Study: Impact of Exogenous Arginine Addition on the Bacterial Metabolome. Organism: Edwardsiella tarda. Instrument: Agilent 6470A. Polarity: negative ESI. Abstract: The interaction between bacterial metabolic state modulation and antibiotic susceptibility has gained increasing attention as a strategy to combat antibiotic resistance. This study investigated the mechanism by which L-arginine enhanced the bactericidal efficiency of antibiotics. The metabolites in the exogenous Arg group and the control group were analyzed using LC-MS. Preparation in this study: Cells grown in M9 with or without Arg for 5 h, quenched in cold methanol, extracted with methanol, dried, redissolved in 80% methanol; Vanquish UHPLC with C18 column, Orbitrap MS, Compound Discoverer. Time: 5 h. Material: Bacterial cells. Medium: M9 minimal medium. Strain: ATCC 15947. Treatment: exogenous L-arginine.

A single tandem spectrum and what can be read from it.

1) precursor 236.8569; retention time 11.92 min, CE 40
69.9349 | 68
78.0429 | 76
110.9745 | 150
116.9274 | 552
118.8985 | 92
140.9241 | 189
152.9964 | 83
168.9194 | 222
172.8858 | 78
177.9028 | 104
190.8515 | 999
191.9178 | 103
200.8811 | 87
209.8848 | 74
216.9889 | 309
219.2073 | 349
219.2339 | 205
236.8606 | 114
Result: Likely inorganic or metal-containing ion. The spectrum may be mixed.
